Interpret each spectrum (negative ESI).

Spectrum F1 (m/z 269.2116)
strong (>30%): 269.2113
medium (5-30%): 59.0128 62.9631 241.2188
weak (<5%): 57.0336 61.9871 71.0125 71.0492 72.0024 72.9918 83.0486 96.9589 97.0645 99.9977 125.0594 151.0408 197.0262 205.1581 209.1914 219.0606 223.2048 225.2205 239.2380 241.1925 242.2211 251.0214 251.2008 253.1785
Peaks explained: 225.2205 C15H29O-, 59.0128 C2H3O2-, 57.0336 C3H5O-. Ion formula C16H29O3-; adduct and structure open.

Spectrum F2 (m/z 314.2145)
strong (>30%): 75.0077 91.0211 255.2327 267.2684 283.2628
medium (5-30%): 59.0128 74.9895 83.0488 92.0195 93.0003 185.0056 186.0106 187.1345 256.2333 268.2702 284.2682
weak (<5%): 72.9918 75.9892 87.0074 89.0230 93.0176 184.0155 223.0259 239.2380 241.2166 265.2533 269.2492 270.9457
Fragments with one fitting formula: 75.0077 C2H3O3-, 59.0128 C2H3O2-.

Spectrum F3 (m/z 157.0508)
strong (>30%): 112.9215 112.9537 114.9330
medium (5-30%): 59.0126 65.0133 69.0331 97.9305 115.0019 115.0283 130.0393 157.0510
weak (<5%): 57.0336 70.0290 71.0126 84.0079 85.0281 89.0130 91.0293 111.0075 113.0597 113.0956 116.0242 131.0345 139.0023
Main product ions: 130.0393 C7H4N3-, 65.0133 C3HN2-. C8H5N4-; most likely C8H6N4 as [M-H]-. No structure assigned. Some main peaks are unassigned, so the spectrum may be mixed.

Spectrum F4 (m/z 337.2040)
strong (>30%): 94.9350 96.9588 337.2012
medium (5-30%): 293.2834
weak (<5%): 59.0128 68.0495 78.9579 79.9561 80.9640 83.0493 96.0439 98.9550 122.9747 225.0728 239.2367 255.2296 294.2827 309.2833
Assigned ions: 96.9588 HO4S-, 80.9640 HO3S-. C16H33O5S-; most likely C16H34O5S as [M-H]-. No structure assigned.

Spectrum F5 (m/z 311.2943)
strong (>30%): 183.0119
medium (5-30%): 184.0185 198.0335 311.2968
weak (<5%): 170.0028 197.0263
Best ion formula, uncertain: C20H39O2-.

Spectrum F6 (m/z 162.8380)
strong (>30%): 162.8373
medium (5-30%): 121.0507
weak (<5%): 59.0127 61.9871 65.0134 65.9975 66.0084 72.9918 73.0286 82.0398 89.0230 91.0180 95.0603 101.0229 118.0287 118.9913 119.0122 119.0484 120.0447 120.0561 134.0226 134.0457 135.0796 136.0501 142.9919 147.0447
Unknown.

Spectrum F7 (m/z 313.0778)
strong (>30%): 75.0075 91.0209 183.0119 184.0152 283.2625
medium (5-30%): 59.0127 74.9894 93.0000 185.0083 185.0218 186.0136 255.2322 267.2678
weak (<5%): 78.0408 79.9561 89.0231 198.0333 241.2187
Fragments with one fitting formula: 75.0075 C2H3O3-, 59.0127 C2H3O2-.

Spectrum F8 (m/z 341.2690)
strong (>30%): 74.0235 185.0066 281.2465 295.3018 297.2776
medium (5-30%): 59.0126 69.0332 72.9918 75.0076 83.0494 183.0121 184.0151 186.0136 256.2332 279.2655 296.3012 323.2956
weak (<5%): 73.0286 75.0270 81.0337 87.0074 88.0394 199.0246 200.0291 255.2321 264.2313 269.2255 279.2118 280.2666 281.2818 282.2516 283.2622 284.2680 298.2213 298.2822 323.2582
Peaks explained: 297.2776 C19H37O2-, 281.2465 C18H33O2-. Ion formula C20H37O4-; adduct and structure open.

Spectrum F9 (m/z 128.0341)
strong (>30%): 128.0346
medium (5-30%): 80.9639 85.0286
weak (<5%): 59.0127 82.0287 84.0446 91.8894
Fragment formulas: 85.0286 C4H5O2-, 82.0287 C4H4NO-, 59.0127 C2H3O2-. Ion formula C5H6NO3-; adduct and structure open. Confidence 0.99.

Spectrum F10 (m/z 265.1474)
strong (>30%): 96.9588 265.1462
[M-H]- of C12H26O4S; probably Dodecyl sulfate, CCCCCCCCCCCCOS(=O)(=O)O or a near isomer. Class: Organic sulfuric acids and derivatives. A better scan would help confirm this. Confidence 0.84.
Structure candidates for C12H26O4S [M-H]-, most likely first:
- 0.84 Dodecyl sulfate, CCCCCCCCCCCCOS(=O)(=O)O
- 0.16 not listed

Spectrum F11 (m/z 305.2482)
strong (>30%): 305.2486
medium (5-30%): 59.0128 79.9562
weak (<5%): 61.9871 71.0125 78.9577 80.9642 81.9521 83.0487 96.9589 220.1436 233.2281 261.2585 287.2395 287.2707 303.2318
Precursor loses CO2 to 261.2585. Fragments with one fitting formula: 59.0128 C2H3O2-.

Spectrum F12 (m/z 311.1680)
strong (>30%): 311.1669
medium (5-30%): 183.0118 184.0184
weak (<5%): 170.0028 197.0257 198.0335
C17H27O3S-; most likely C17H28O3S as [M-H]-. No structure assigned.

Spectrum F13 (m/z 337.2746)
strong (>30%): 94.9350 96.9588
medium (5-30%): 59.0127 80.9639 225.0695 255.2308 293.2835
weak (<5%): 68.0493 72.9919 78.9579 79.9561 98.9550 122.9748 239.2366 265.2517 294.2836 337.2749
Assigned ions: 293.2835 C20H37O-, 255.2308 C16H31O2-, 59.0127 C2H3O2-. Best ion formula, uncertain: C21H37O3-.

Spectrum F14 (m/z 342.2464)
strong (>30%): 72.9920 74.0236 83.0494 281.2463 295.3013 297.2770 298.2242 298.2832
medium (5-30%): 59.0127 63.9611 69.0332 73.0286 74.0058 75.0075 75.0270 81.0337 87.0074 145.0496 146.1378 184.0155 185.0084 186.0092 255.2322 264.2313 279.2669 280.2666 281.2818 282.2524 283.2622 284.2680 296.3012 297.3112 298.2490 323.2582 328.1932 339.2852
Fragments with one fitting formula: 87.0074 C3H3O3-, 75.0075 C2H3O3-, 74.0236 C2H4NO2-, 73.0286 C3H5O2-, 72.9920 C2HO3-, 59.0127 C2H3O2-. Possible markers: 74.0236 (glycinate).

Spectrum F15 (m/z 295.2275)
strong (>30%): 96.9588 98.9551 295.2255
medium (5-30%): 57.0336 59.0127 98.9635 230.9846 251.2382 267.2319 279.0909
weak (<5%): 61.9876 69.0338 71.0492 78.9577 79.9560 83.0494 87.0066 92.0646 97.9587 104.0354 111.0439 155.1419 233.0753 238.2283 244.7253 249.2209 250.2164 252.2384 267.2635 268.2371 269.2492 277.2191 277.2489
Main product ions: 267.2319 C17H31O2-, 57.0336 C3H5O-. Ion formula C18H31O3-; adduct and structure open.

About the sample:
Study organism: Rattus norvegicus
Instrument: Thermo Q Exactive HF-X Orbitrap
Method: negative ion mode, reversed phase HSS T3
This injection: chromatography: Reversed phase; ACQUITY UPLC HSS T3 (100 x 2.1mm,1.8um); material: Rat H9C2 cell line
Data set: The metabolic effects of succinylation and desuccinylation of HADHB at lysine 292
